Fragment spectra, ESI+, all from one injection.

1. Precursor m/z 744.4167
83.050 (6, C5H7O+), 109.065 (62, C7H9O+), 169.086 (5, C9H13O3+), 174.112 (100, C8H16NO3+), 187.096 (28, C9H15O4+), 360.201 (7, C17H30NO7+), 540.317 (5, C28H46NO9+), 558.327 (21, C28H48NO10+ (C9H14O4 lost)), 744.416 (54, C37H62NO14+ (precursor))
Annotation: C37H62NO14+; most likely C37H61NO14 as [M+H]+. No structure assigned. Likely class: Organooxygen compounds. Estimated probability 0.98. It comes off at 301 s.
Ranked candidates for C37H61NO14 [M+H]+: Leucomycin A9, COC1C(O)CC(=O)OC(C)CC=CC=CC(O)C(C)CC(CC=O)C1OC1OC(C)C(OC2CC(C)(O)C(OC(C)=O)C(C)O2)C(N(C)C)C1O, p=30%; COC1C(O)CC(=O)OC(C)CC=CC=CC(O)C(C)CC(CC=O)C1OC1OC(C)C(OC2CC(C)(OC(C)=O)C(O)C(C)O2)C(N(C)C)C1O, p=3%; not listed, p=67%

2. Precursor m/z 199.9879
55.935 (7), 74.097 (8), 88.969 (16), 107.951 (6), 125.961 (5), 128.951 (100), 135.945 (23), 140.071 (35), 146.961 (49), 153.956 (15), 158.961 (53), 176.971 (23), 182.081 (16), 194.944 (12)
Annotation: Likely inorganic or metal-containing ion. Estimated probability 0.80. It comes off at 301 s.

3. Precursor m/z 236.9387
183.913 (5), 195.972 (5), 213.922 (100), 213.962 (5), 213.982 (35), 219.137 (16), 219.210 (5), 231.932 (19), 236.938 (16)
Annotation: Likely inorganic or metal-containing ion. Estimated probability 0.65. It comes off at 302 s.

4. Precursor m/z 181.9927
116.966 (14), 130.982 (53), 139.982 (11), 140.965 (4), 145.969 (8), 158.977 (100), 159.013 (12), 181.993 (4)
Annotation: Likely inorganic or metal-containing ion. Estimated probability 0.80. It comes off at 307 s.

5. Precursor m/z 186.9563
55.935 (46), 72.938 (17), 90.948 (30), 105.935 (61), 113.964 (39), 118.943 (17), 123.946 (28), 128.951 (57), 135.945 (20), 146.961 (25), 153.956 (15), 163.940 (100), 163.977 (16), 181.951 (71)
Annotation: Likely inorganic or metal-containing ion. Estimated probability 0.80. It comes off at 308 s.

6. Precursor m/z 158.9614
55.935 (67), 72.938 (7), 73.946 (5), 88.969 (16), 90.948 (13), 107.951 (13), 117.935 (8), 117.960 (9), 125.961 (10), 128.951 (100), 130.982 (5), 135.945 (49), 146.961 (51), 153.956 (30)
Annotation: Likely inorganic or metal-containing ion. Estimated probability 0.80. It comes off at 310 s.

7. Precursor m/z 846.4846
83.050 (7, C5H7O+), 101.060 (12, C5H9O2+), 127.075 (13, C7H11O2+), 145.086 (20, C7H13O3+), 174.113 (100, C8H16NO3+), 318.190 (7), 522.308 (5), 540.318 (25, C28H46NO9+), 558.326 (6), 684.395 (4, C35H58NO12+ (C7H14O4 lost)), 702.404 (12), 846.484 (71, C42H72NO16+ (precursor))
Annotation: [M+H]+ of C42H71NO16; best candidate, uncertain: COC1C(O)CC(=O)OC(C)CC=CC=CC(OC2CC(C)(O)C(O)C(C)O2)C(C)CC(CC=O)C1OC1OC(C)C(OC2CC(C)(O)C(O)C(C)O2)C(N(C)C)C1O. Likely class: Organooxygen compounds. Estimated probability 0.51. It comes off at 318 s.
Ranked candidates for C42H71NO16 [M+H]+: COC1C(O)CC(=O)OC(C)CC=CC=CC(OC2CC(C)(O)C(O)C(C)O2)C(C)CC(CC=O)C1OC1OC(C)C(OC2CC(C)(O)C(O)C(C)O2)C(N(C)C)C1O, p=51%; not listed, p=49%

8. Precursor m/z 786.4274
83.050 (5, C5H7O+), 109.065 (58, C7H9O+), 169.086 (5, C9H13O3+), 174.113 (100, C8H16NO3+), 187.097 (25, C9H15O4+), 360.201 (5, C17H30NO7+), 600.338 (15, C30H50NO11+ (C9H14O4 lost)), 786.427 (32, C39H64NO15+ (precursor))
Annotation: C39H64NO15+; most likely C39H63NO15 as [M+H]+. No structure assigned. Likely class: Carboxylic acids and derivatives. Estimated probability 0.99. It comes off at 321 s.
Ranked candidates for C39H63NO15 [M+H]+: Leucomycin A8, COC1C(OC(C)=O)CC(=O)OC(C)CC=CC=CC(O)C(C)CC(CC=O)C1OC1OC(C)C(OC2CC(C)(O)C(OC(C)=O)C(C)O2)C(N(C)C)C1O, p=30%; COC1C(O)CC(=O)OC(C)CC=CC=CC(OC(C)=O)C(C)CC(CC=O)C1OC1OC(C)C(OC2CC(C)(O)C(OC(C)=O)C(C)O2)C(N(C)C)C1O, p=11%; not listed, p=59%

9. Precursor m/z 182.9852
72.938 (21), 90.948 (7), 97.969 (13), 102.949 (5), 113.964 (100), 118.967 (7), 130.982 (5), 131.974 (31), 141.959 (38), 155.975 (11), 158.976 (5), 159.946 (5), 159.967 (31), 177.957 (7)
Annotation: Likely inorganic or metal-containing ion. Estimated probability 0.80. It comes off at 324 s.

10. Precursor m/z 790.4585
83.050 (10, C5H7O+), 109.065 (8, C7H9O+), 127.076 (100, C7H11O2+), 174.113 (22, C8H16NO3+), 303.333 (9), 388.230 (4), 772.441 (6), 790.459 (18, C39H68NO15+ (precursor))
Annotation: C39H68NO15+; most likely C39H67NO15 as [M+H]+. No structure assigned. Estimated probability 0.81. It comes off at 324 s.

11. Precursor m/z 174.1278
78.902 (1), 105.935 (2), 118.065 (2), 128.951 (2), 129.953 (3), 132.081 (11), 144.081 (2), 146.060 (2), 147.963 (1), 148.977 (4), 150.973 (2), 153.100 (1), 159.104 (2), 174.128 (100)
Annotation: Composition C12H16N+; not identified further. A better scan would help confirm this. It comes off at 325 s.

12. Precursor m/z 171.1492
55.055 (3, C4H7+ (C5H12N2O lost)), 72.045 (35, C3H6NO+ (C6H13N lost)), 83.086 (7, C6H11+ (C3H8N2O lost)), 89.071 (66, C3H9N2O+ (C6H10 lost)), 89.940 (5), 100.112 (5, C6H14N+ (C3H5NO lost)), 107.951 (3), 126.955 (5), 130.966 (12), 142.146 (7), 148.977 (30), 171.149 (100, C9H19N2O+ (precursor))
Annotation: [M+H]+ of C9H18N2O; best candidate, uncertain: 3-Cyclohexyl-1,1-dimethylurea, CN(C)C(=O)NC1CCCCC1. Estimated probability 0.58. It comes off at 328 s.
Ranked candidates for C9H18N2O [M+H]+: 3-Cyclohexyl-1,1-dimethylurea, CN(C)C(=O)NC1CCCCC1, p=58%; not listed, p=42%

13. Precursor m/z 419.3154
57.071 (30, C4H9+), 71.061 (8), 71.086 (93, C5H11+), 85.102 (58, C6H13+), 88.995 (5), 89.125 (5), 99.056 (36), 127.148 (15, C9H19+), 149.023 (54, C8H5O3+), 222.769 (10), 232.967 (5), 347.055 (100)
Annotation: C26H43O4+; most likely C26H42O4 as [M+H]+. No structure assigned. Likely class: Benzene and substituted derivatives. Estimated probability 0.92. It comes off at 329 s.
Ranked candidates for C26H42O4 [M+H]+: Diisononyl phthalate, CC(C)CCCCCCOC(=O)c1ccccc1C(=O)OCCCCCCC(C)C, p=30%; Bis(3,5,5-trimethylhexyl) phthalate, CC(CCOC(=O)c1ccccc1C(=O)OCCC(C)CC(C)(C)C)CC(C)(C)C, p=5%; Octyl decyl phthalate, CCCCCCCCCCOC(=O)c1ccccc1C(=O)OCCCCCCCC, p=5%; CC(C)CCCCCCCOC(=O)c1ccccc1C(=O)OCCCCCC(C)C, p=4%; Dinonyl phthalate, CCCCCCCCCOC(=O)c1ccccc1C(=O)OCCCCCCCCC, p=4%; not listed, p=52%

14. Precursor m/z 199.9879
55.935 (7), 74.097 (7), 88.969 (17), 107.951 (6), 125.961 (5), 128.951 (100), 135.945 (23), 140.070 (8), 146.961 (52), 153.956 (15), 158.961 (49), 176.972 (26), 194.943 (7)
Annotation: Likely inorganic or metal-containing ion. Estimated probability 0.80. It comes off at 330 s.

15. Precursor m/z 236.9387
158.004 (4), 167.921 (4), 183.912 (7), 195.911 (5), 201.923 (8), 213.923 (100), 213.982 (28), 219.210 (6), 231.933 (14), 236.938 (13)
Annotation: Likely inorganic or metal-containing ion. Estimated probability 0.80. It comes off at 331 s.

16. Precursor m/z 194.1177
58.066 (7, C3H8N+ (C8H8O2 lost)), 135.044 (16, C8H7O2+ (C3H9N lost)), 141.970 (4), 143.003 (2), 170.973 (10), 170.997 (4), 194.117 (100, C11H16NO2+ (precursor))
Annotation: C11H16NO2+; most likely C11H15NO2 as [M+H]+. No structure assigned. A better scan would help confirm this. Estimated probability 0.89. It comes off at 331 s.
Ranked candidates for C11H15NO2 [M+H]+: 1,3-Benzodioxolylbutanamine, CCC(N)Cc1ccc2c(c1)OCO2, p=7%; CNC(C)Cc1cccc(C(=O)O)c1 (in silico), p=3%; not listed, p=90%

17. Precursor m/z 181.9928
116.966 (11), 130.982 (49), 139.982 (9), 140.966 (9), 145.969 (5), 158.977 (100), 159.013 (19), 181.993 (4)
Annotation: Likely inorganic or metal-containing ion. Estimated probability 0.80. It comes off at 331 s.

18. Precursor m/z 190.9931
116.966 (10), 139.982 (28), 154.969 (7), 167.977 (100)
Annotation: Likely inorganic or metal-containing ion. Estimated probability 0.80. It comes off at 335 s.

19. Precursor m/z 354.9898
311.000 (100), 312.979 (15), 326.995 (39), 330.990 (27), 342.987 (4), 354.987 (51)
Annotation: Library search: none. Ranked ion formulas (unconfirmed): C9H11N2O9S2+ 0.25. Neutral losses: CO to 326.995, C2H2O to 312.979, CO2 to 311.000. It comes off at 339 s.

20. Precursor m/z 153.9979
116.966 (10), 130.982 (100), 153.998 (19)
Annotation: Likely inorganic or metal-containing ion. Estimated probability 0.80. It comes off at 339 s.

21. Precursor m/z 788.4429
83.050 (7, C5H7O+), 109.065 (66, C7H9O+), 132.102 (4, C6H14NO2+), 174.113 (100, C8H16NO3+), 215.128 (35, C11H19O4+), 388.234 (5, C19H34NO7+), 574.321 (21, C28H48NO11+), 788.444 (49, C39H66NO15+ (precursor))
Annotation: Tentatively CCCC(=O)OC1C(C)OC(OC2C(C)OC(OC3C(CC=O)CC(C)C(O)C=CCC(C)OC(=O)CC(OC(C)=O)C3OC)C(O)C2N(C)C)CC1(C)O or a related isomer (C39H65NO15, [M+H]+). Estimated probability 0.51. It comes off at 341 s.

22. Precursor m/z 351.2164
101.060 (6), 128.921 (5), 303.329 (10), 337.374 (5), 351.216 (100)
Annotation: Ion formula probably C20H31O5+. It comes off at 343 s.

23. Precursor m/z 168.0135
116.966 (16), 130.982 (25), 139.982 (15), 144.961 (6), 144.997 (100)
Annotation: Likely inorganic or metal-containing ion. Estimated probability 0.80. It comes off at 343 s.

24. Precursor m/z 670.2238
299.017 (4), 327.013 (70, C16H12BrN2O+), 344.039 (100, C16H15BrN3O+), 424.066 (49, C21H19BrN3O2+), 652.214 (22, C32H39BrN5O5+ (H2O lost))
Annotation: C32H41BrN5O6+; most likely C32H40BrN5O6 as [M+H]+. No structure assigned. Likely class: Ergoline and derivatives. Estimated probability 0.96. It comes off at 343 s.
Ranked candidates for C32H40BrN5O6 [M+H]+: CC(C)CC1C(=O)N2CCCC2C2(O)OC(NC(=O)C3(O)C=C4c5cccc6[nH]c(Br)c(c56)CC4N(C)C3)(C(C)C)C(=O)N12, p=17%; CC(C)CC1C(=O)N2CCCC2C2(O)OC(NC(=O)C3C=C4c5cccc6[nH]c(Br)c(c56)CC4[N+](C)([O-])C3)(C(C)C)C(=O)N12, p=5%; CCC(C)C1C(=O)N2CCCC2C2(O)OC(NC(=O)C3(O)C=C4c5cccc6[nH]c(Br)c(c56)CC4N(C)C3)(C(C)C)C(=O)N12 (in silico), p=4%; not listed, p=74%

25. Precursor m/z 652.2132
299.016 (5), 327.013 (55, C16H12BrN2O+), 344.039 (100, C16H15BrN3O+), 424.066 (33, C21H19BrN3O2+), 652.212 (12, C32H39BrN5O5+ (precursor))
Annotation: C32H39BrN5O5+; most likely C32H38BrN5O5 as [M+H]+. No structure assigned. Estimated probability 0.73. It comes off at 343 s.
Ranked candidates for C32H38BrN5O5 [M+H]+: CC(C)CC1C(=O)N2CCCC2C2(O)OC(NC(=O)C3=CN(C)C4Cc5c(Br)[nH]c6cccc(c56)C4=C3)(C(C)C)C(=O)N12 (in silico), p=7%; CCC(C)C1C(=O)N2CCCC2C2(O)OC(NC(=O)C3=CN(C)C4Cc5c(Br)[nH]c6cccc(c56)C4=C3)(C(C)C)C(=O)N12 (in silico), p=3%; not listed, p=90%

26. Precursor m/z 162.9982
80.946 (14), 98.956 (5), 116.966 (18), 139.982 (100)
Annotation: Likely inorganic or metal-containing ion. Estimated probability 0.80. It comes off at 345 s.

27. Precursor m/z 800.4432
83.050 (7, C5H7O+), 109.065 (62, C7H9O+), 174.112 (100, C8H16NO3+), 201.112 (29, C10H17O4+), 374.217 (4, C18H32NO7+), 600.337 (16, C30H50NO11+), 800.442 (31, C40H66NO15+ (precursor))
Annotation: C40H66NO15+; most likely C40H65NO15 as [M+H]+. No structure assigned. Likely class: Carboxylic acids and derivatives. Estimated probability 0.97. It comes off at 346 s.
Ranked candidates for C40H65NO15 [M+H]+: Leucomycin A6, CCC(=O)OC1C(C)OC(OC2C(C)OC(OC3C(CC=O)CC(C)C(O)C=CC=CCC(C)OC(=O)CC(OC(C)=O)C3OC)C(O)C2N(C)C)CC1(C)O, p=30%; not listed, p=70%

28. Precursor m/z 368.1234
204.063 (9, C9H11NNaO3+ (C7H13ClO2 lost)), 310.165 (73, C16H24NO5+ (ClNa lost)), 314.137 (7), 332.147 (100, C16H23NNaO5+ (HCl lost)), 368.123 (57, C16H24ClNNaO5+ (precursor))
Annotation: C16H24ClNNaO5+; most likely C16H24ClNO5 as [M+Na]+. No structure assigned. Estimated probability 0.75. It comes off at 347 s.
Ranked candidates for C16H24ClNO5 [M+Na]+: COC(=O)C1(C(O)C2C=CCCC2)NC(=O)C(CCCl)C1(C)O, p=23%; not listed, p=77%

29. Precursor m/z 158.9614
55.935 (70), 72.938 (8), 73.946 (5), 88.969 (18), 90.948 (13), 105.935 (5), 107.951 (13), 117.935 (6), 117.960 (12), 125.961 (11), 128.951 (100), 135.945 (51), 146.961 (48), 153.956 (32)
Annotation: Likely inorganic or metal-containing ion. Estimated probability 0.80. It comes off at 347 s.

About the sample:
Instrument: Q Exactive HF
Preparation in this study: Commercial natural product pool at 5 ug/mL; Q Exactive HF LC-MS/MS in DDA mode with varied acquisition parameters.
Dose: 5 ug/mL
Method: DDA, NCE 20
Material: commercial natural products pool
Project: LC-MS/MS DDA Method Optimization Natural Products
